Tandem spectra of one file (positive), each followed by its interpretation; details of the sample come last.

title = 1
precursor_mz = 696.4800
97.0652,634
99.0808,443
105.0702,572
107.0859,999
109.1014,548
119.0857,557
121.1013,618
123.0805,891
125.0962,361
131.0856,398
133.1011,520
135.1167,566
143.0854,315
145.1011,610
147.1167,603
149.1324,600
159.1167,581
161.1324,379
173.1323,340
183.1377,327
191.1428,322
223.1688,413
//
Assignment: Small ions: 161.1324 C12H17+, 149.1324 C11H17+, 145.1011 C11H13+, 143.0854 C11H11+, 135.1167 C10H15+, 133.1011 C10H13+, 131.0856 C10H11+, 121.1013 C9H13+, 119.0857 C9H11+, 109.1014 C8H13+, 107.0859 C8H11+, 105.0702 C8H9+, 99.0808 C6H11O+, 97.0652 C6H9O+. It comes off at 966 s.

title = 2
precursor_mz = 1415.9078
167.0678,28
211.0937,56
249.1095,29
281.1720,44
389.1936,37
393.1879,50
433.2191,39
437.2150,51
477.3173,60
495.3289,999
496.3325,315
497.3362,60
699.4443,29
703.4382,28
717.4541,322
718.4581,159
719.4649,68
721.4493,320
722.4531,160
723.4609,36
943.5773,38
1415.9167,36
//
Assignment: Tentative composition C77H132NaO21+. Another ion of the same compound would help confirm this. It comes off at 960 s.

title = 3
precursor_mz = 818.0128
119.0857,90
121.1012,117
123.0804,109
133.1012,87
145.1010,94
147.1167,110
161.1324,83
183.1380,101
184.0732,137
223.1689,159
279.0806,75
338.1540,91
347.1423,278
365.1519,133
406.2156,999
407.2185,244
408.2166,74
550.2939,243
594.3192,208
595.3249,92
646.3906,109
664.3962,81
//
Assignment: Small ions: 161.1324 C12H17+, 147.1167 C11H15+, 145.1010 C11H13+, 133.1012 C10H13+, 121.1012 C9H13+, 119.0857 C9H11+. It comes off at 943 s.

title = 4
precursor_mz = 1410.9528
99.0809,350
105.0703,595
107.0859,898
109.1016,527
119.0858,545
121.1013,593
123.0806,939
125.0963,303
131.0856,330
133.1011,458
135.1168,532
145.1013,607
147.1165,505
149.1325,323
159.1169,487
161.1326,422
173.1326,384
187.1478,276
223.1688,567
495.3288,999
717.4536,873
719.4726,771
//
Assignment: Tentative composition C77H136NO21+. Another ion of the same compound would help confirm this. It comes off at 967 s.
Peaks: 495.3288: C35H43O2+; 173.1326: C13H17+; 161.1326: C12H17+; 159.1169: C12H15+; 149.1325: C11H17+; 147.1165: C11H15+; 145.1013: C11H13+; 135.1168: C10H15+; 133.1011: C10H13+; 131.0856: C10H11+; 125.0963: C8H13O+; 123.0806: C8H11O+; 121.1013: C9H13+; 119.0858: C9H11+; 109.1016: C8H13+; 107.0859: C8H11+; 105.0703: C8H9+; 99.0809: C6H11O+

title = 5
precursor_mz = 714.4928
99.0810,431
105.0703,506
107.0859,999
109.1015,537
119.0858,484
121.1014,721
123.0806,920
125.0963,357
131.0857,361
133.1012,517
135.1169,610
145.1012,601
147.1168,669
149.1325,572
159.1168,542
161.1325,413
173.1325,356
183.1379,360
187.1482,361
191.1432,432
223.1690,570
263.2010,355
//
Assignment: Candidate ion formulas, none certain: C42H68NO8+ 0.68. The first would be C42H67NO8 as [M+H]+. Assuming C42H68NO8+: fragment formulas: 263.2010 C17H27O2+, 191.1432 C13H19O+, 187.1482 C14H19+, 183.1379 C11H19O2+, 173.1325 C13H17+, 161.1325 C12H17+, 159.1168 C12H15+, 149.1325 C11H17+, 147.1168 C11H15+, 145.1012 C11H13+, 135.1169 C10H15+, 133.1012 C10H13+, 131.0857 C10H11+, 125.0963 C8H13O+, 123.0806 C8H11O+, 121.1014 C9H13+, 119.0858 C9H11+, 109.1015 C8H13+, 107.0859 C8H11+, 105.0703 C8H9+, 99.0810 C6H11O+. It comes off at 959 s.

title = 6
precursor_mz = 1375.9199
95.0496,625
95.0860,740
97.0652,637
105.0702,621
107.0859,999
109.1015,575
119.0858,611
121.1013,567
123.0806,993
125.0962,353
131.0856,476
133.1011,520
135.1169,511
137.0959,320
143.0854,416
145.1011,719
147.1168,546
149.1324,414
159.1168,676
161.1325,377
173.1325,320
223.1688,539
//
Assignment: [M+H]+ of C77H130O20; a weak lead is Swinholide B, COC1CC(O)CC(O)C(C)C(C(C)C(O)C(C)CCC2CC(OC)CC(C)O2)OC(=O)C=CC(C)=CCC(O)CC2CC=CC(CC(OC)C(C)C(O)CC(O)C(C)C(C(C)C(O)C(C)CCC3CC(OC)CC(C)O3)OC(=O)C=CC(C)=CCC(O)CC3CC=CC(C1)O3)O2 or something close to it. It comes off at 956 s.
Peaks: 173.1325: C13H17+; 161.1325: C12H17+; 159.1168: C12H15+; 149.1324: C11H17+; 147.1168: C11H15+; 145.1011: C11H13+; 143.0854: C11H11+; 137.0959: C9H13O+; 135.1169: C10H15+; 133.1011: C10H13+; 131.0856: C10H11+; 125.0962: C8H13O+; 123.0806: C8H11O+; 121.1013: C9H13+; 119.0858: C9H11+; 109.1015: C8H13+; 107.0859: C8H11+; 105.0702: C8H9+; 97.0652: C6H9O+; 95.0860: C7H11+; 95.0496: C6H7O+

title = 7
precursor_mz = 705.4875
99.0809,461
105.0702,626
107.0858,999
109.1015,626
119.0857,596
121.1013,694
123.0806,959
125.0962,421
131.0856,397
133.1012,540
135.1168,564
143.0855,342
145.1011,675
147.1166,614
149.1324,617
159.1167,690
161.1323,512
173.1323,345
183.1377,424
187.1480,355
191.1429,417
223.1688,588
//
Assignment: Small ions: 149.1324 C11H17+, 145.1011 C11H13+, 143.0855 C11H11+, 135.1168 C10H15+, 133.1012 C10H13+, 131.0856 C10H11+, 121.1013 C9H13+, 119.0857 C9H11+, 109.1015 C8H13+, 107.0858 C8H11+, 105.0702 C8H9+, 99.0809 C6H11O+. It comes off at 959 s.

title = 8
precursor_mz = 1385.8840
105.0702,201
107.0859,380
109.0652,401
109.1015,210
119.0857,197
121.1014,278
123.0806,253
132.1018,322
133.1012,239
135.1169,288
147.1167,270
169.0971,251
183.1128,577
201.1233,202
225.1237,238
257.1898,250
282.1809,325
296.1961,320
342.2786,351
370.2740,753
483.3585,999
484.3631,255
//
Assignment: Small ions: 147.1167 C11H15+, 135.1169 C10H15+, 133.1012 C10H13+, 121.1014 C9H13+, 119.0857 C9H11+, 109.1015 C8H13+, 109.0652 C7H9O+, 107.0859 C8H11+, 105.0702 C8H9+. It comes off at 953 s.

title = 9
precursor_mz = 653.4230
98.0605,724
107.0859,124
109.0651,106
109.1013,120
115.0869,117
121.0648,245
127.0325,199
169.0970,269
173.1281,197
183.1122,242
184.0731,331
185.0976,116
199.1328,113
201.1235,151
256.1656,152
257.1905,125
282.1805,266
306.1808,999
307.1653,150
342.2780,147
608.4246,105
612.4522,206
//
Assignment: Small ions: 115.0869 C5H11N2O+, 109.1013 C8H13+, 109.0651 C7H9O+, 107.0859 C8H11+, 98.0605 C5H8NO+. It comes off at 956 s.

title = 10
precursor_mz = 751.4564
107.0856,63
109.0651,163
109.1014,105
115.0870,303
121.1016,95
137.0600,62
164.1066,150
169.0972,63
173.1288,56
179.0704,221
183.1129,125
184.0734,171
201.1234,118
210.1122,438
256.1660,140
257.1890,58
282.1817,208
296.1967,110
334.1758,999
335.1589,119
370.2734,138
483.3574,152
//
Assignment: Small ions: 121.1016 C9H13+, 115.0870 C5H11N2O+, 109.1014 C8H13+, 109.0651 C7H9O+, 107.0856 C8H11+. It comes off at 943 s.

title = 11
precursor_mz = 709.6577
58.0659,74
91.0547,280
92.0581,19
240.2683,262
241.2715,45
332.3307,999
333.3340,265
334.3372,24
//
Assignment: Small ions: 91.0547 C7H7+, 58.0659 C3H8N+. Often a marker: 91.0547 (benzyl or tropylium); isomers are possible. It comes off at 948 s.

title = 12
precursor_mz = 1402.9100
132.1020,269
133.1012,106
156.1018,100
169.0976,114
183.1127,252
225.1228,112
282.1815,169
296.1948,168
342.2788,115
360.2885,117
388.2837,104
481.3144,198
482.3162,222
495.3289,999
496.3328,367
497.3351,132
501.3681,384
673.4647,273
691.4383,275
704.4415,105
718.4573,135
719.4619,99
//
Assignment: Small ions: 133.1012 C10H13+. It comes off at 944 s.

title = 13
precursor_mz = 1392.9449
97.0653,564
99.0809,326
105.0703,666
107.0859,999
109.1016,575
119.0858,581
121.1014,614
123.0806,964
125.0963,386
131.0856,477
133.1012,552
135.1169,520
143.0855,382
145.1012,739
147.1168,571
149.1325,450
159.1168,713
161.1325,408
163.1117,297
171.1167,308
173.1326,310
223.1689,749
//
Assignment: Likely formula C77H130O20 ([M+NH4]+, ion C77H134NO20+). It comes off at 968 s.
Peaks: 173.1326: C13H17+; 171.1167: C13H15+; 163.1117: C11H15O+; 161.1325: C12H17+; 159.1168: C12H15+; 149.1325: C11H17+; 147.1168: C11H15+; 145.1012: C11H13+; 143.0855: C11H11+; 135.1169: C10H15+; 133.1012: C10H13+; 131.0856: C10H11+; 125.0963: C8H13O+; 123.0806: C8H11O+; 121.1014: C9H13+; 119.0858: C9H11+; 109.1016: C8H13+; 107.0859: C8H11+; 105.0703: C8H9+; 99.0809: C6H11O+; 97.0653: C6H9O+

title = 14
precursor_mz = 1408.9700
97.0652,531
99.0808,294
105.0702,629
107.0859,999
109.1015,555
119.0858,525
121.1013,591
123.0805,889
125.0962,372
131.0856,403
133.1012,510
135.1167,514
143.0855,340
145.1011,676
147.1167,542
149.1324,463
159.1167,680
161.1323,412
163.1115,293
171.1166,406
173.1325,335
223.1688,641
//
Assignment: [M+NH4]+ of C78H132O20; a weak lead is COC1CC(C)OC(CCC(C)C(O)C(C)C(O)C(C)C2CC(O)C(C)C(OC)CC3CC=CC(CC(O)CC=C(C)C=CC(=O)OC(C(C)C(O)C(C)C(O)C(C)CCC4CC(OC)CC(C)O4)CC(O)C(C)C(OC)CC4CC=CC(CC(O)CC=C(C)C=CC(=O)O2)O4)O3)C1 or something close to it. The selected precursor is its M+2 isotope peak. It comes off at 966 s.

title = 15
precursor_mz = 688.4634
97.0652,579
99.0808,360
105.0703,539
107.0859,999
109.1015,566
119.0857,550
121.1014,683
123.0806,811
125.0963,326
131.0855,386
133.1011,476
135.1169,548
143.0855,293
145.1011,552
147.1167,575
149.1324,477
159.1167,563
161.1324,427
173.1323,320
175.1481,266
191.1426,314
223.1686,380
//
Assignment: Small ions: 161.1324 C12H17+, 149.1324 C11H17+, 147.1167 C11H15+, 145.1011 C11H13+, 143.0855 C11H11+, 135.1169 C10H15+, 133.1011 C10H13+, 131.0855 C10H11+, 121.1014 C9H13+, 119.0857 C9H11+, 109.1015 C8H13+, 107.0859 C8H11+, 105.0703 C8H9+, 99.0808 C6H11O+, 97.0652 C6H9O+. It comes off at 986 s.

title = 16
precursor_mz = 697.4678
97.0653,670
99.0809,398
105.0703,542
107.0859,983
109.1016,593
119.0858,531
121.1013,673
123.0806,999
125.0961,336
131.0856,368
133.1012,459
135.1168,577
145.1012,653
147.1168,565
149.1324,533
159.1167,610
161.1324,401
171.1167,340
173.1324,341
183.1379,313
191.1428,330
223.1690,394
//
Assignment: Small ions: 173.1324 C13H17+, 149.1324 C11H17+, 147.1168 C11H15+, 145.1012 C11H13+, 135.1168 C10H15+, 133.1012 C10H13+, 131.0856 C10H11+, 121.1013 C9H13+, 119.0858 C9H11+, 109.1016 C8H13+, 107.0859 C8H11+, 105.0703 C8H9+, 99.0809 C6H11O+, 97.0653 C6H9O+. It comes off at 956 s.

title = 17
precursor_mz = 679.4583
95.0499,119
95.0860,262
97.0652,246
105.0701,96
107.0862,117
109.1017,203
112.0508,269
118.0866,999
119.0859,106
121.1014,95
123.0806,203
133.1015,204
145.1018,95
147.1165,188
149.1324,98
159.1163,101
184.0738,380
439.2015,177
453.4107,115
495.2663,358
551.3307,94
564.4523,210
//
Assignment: Small ions: 149.1324 C11H17+, 145.1018 C11H13+, 133.1015 C10H13+, 121.1014 C9H13+, 119.0859 C9H11+, 118.0866 C5H12NO2+, 112.0508 C4H6N3O+, 109.1017 C8H13+, 107.0862 C8H11+, 105.0701 C8H9+, 97.0652 C6H9O+, 95.0860 C7H11+, 95.0499 C6H7O+. It comes off at 971 s.

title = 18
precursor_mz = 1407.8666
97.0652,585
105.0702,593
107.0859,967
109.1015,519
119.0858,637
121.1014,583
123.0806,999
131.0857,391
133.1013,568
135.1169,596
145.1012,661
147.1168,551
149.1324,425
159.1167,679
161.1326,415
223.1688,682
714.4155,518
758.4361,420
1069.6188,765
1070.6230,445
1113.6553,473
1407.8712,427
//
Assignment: Small ions: 161.1326 C12H17+, 149.1324 C11H17+, 147.1168 C11H15+, 145.1012 C11H13+, 135.1169 C10H15+, 133.1013 C10H13+, 131.0857 C10H11+, 121.1014 C9H13+, 119.0858 C9H11+, 109.1015 C8H13+, 107.0859 C8H11+, 105.0702 C8H9+, 97.0652 C6H9O+. It comes off at 952 s.

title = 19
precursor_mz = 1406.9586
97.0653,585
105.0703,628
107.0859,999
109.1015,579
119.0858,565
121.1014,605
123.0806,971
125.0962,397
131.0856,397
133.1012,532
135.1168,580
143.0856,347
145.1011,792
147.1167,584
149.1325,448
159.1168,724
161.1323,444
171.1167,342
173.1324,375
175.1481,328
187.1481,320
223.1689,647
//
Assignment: Likely formula C78H132O20 ([M+NH4]+, ion C78H136NO20+). It comes off at 960 s.
Ranked candidates for C78H132O20 [M+NH4]+: Swinholide A, COC1CC(C)OC(CCC(C)C(O)C(C)C2OC(=O)C=CC(C)=CCC(O)CC3C=CCC(CC(OC)C(C)C(O)CC(O)C(C)C(C(C)C(O)C(C)CCC4CC(OC)CC(C)O4)OC(=O)C=CC(C)=CCC(O)CC4C=CCC(CC(OC)C(C)C(O)CC(O)C2C)O4)O3)C1 (0.07); COC1CC(C)OC(CCC(C)C(O)C(C)C(O)C(C)C2CC(O)C(C)C(OC)CC3CC=CC(CC(O)CC=C(C)C=CC(=O)OC(C(C)CCC4CC(OC)CC(C)O4)C(C)C(O)C(C)C(O)CC(O)C(C)C(OC)CC4CC=CC(CC(O)CC=C(C)C=CC(=O)O2)O4)O3)C1 (0.04); something else (0.89)
Peaks: 187.1481: C14H19+; 175.1481: C13H19+; 173.1324: C13H17+; 171.1167: C13H15+; 161.1323: C12H17+; 159.1168: C12H15+; 149.1325: C11H17+; 147.1167: C11H15+; 145.1011: C11H13+; 143.0856: C11H11+; 135.1168: C10H15+; 133.1012: C10H13+; 131.0856: C10H11+; 125.0962: C8H13O+; 123.0806: C8H11O+; 121.1014: C9H13+; 119.0858: C9H11+; 109.1015: C8H13+; 107.0859: C8H11+; 105.0703: C8H9+; 97.0653: C6H9O+

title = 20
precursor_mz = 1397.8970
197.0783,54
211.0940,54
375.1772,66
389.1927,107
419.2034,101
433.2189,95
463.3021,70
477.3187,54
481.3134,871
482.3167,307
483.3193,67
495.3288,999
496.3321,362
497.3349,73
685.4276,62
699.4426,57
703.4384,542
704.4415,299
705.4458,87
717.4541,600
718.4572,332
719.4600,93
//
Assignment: [M+Na]+ of C77H130O20; a weak lead is swinholide B, COC1CC(C)OC(CCC(C)C(O)C(C)C2OC(=O)C=CC(C)=CCC(O)CC3C=CCC(CC(OC)C(C)C(O)CC(O)C(C)C(C(C)C(O)C(C)CCC4CC(OC)CC(C)O4)OC(=O)C=CC(C)=CCC(O)CC4C=CCC(CC(OC)CC(O)CC(O)C2C)O4)O3)C1 or something close to it. It comes off at 969 s.
Peaks: 495.3288: C35H43O2+; 463.3021: C34H39O+; 433.2189: C31H29O2+; 419.2034: C30H27O2+; 389.1927: C29H25O+; 375.1772: C28H23O+; 211.0940: C9H16NaO4+; 197.0783: C8H14NaO4+

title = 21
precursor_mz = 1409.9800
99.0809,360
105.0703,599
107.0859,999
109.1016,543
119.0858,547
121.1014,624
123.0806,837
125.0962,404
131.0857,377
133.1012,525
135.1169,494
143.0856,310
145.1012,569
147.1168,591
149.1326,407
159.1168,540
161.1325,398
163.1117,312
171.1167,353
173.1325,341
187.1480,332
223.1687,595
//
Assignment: Tentative composition C77H137N2O20+. Another ion of the same compound would help confirm this. It comes off at 969 s.
Peaks: 187.1480: C14H19+; 173.1325: C13H17+; 171.1167: C13H15+; 163.1117: C11H15O+; 161.1325: C12H17+; 159.1168: C12H15+; 149.1326: C11H17+; 147.1168: C11H15+; 145.1012: C11H13+; 143.0856: C11H11+; 135.1169: C10H15+; 133.1012: C10H13+; 131.0857: C10H11+; 125.0962: C8H13O+; 123.0806: C8H11O+; 121.1014: C9H13+; 119.0858: C9H11+; 109.1016: C8H13+; 107.0859: C8H11+; 105.0703: C8H9+; 99.0809: C6H11O+

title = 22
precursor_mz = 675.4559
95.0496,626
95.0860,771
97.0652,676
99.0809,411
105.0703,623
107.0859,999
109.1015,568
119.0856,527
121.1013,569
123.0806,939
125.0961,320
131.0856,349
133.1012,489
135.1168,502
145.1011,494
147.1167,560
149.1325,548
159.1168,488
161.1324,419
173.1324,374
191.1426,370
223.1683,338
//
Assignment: Small ions: 159.1168 C12H15+, 149.1325 C11H17+, 145.1011 C11H13+, 135.1168 C10H15+, 133.1012 C10H13+, 131.0856 C10H11+, 121.1013 C9H13+, 119.0856 C9H11+, 109.1015 C8H13+, 107.0859 C8H11+, 105.0703 C8H9+, 99.0809 C6H11O+, 97.0652 C6H9O+, 95.0860 C7H11+, 95.0496 C6H7O+. It comes off at 986 s.

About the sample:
Organism: Theonella swinhoei
Instrument: Q Exactive
Preparation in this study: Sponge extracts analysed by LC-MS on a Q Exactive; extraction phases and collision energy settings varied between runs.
Material: sponge tissue
Title: Theonella swinhoei (white chemotype)
